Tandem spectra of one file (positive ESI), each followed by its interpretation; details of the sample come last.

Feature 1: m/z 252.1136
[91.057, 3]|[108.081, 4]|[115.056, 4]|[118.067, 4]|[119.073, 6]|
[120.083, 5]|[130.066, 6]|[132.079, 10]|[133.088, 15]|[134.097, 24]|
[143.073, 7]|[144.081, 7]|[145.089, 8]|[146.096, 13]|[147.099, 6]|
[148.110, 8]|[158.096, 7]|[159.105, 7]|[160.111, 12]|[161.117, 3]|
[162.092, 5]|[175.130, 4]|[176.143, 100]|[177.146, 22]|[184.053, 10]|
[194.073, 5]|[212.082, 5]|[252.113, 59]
Candidate ion formulas, none certain: C14H19ClNO+, score 0.27. It comes off at 14.2 min.

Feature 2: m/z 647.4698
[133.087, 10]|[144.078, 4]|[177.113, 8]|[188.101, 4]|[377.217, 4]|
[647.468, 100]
Best ion formula, uncertain: C33H68NaO10+. A better scan would help confirm this. It comes off at 10.0 min.
Peak assignments: 133.087: C6H13O3+; 177.113: C8H17O4+; 377.217: C16H34NaO8+; 647.468: precursor
Structure candidates for C33H68O10 [M+Na]+, most likely first: CCCCCCCCCCCCCCCOCCOCCOCCOCCOCCOCCOCCOCCOCCO 0.15; CCCCCCCCCCCCOCC(C)OCC(C)OCC(C)OCCOCCOCCOCCOCCOCCO 0.06; CCCCCCCCCCCCCOCCOCCOCCOCCOCCOCCOCCOCCOCCOCC 0.05; other 0.74

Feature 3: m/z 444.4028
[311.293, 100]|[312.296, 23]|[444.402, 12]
Best ion formula, uncertain: C26H54NO4+. It comes off at 9.5 min.
Peak assignments: 311.293: C20H39O2+; 444.402: precursor
Structure candidates for C26H54NO4 [M]+, most likely first: CCCCCCCCCCCCCCCCCC(=O)OCC[N+](C)(C)CCOCCO (in silico) 0.11; other 0.89

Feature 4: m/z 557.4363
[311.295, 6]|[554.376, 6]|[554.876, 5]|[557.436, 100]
Best ion formula, uncertain: C30H62NaO7+. Another ion of the same compound would help confirm this. It comes off at 11.1 min.

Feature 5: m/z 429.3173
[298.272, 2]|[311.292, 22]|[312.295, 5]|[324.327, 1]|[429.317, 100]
Tentatively Laureth-5, CCCCCCCCCCCCOCCOCCOCCOCCOCCO or a related isomer (C22H46O6, [M+Na]+). Likely class: Organooxygen compounds. Another ion of the same compound would help confirm this. It comes off at 8.9 min.
Peak assignments: 311.292: C20H39O2+; 429.317: precursor

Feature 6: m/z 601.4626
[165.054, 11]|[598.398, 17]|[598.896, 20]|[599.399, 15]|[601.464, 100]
Best ion formula, uncertain: C32H66NaO8+. Another ion of the same compound would help confirm this. It comes off at 11.0 min.

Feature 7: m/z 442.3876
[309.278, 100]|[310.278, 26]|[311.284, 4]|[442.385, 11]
Best ion formula, uncertain: C26H52NO4+. A better scan would help confirm this. It comes off at 8.8 min.
Peak assignments: 309.278: C20H37O2+; 442.385: precursor

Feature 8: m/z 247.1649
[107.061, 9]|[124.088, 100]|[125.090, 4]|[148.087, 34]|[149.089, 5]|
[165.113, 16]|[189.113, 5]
Best ion formula, uncertain: C12H19N6+. It comes off at 14.2 min.
Peak assignments: 107.061: C6H7N2+; 124.088: C6H10N3+; 148.087: C8H10N3+; 165.113: C8H13N4+; 189.113: C10H13N4+

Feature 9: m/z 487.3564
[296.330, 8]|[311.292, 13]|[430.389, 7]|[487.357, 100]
Best ion formula, uncertain: C25H52NaO7+. Another ion of the same compound would help confirm this. It comes off at 8.9 min.

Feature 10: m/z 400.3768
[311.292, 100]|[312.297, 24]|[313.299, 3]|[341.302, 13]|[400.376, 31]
Best ion formula, uncertain: C24H50NO3+. It comes off at 9.1 min.
Peak assignments: 311.292: C20H39O2+; 341.302: C21H41O3+; 400.376: precursor
Structure candidates for C24H50NO3 [M]+, most likely first: 2-hydroxyethyl-dimethyl-(2-octadecanoyloxyethyl)azanium, CCCCCCCCCCCCCCCCCC(=O)OCC[N+](C)(C)CCO 0.45; other 0.55

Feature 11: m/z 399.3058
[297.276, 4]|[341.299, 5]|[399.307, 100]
Best ion formula, uncertain: C21H44NaO5+. Another ion of the same compound would help confirm this. It comes off at 9.0 min.

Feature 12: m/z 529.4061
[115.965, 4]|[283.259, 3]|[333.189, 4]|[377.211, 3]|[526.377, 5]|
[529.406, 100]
Composition C28H58NaO7+; not identified further. Another ion of the same compound would help confirm this. It comes off at 10.3 min.

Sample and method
Species named by the depositors: Homo sapiens
Instrument: maXis
Sample: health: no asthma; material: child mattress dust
Study: Mattress Dust
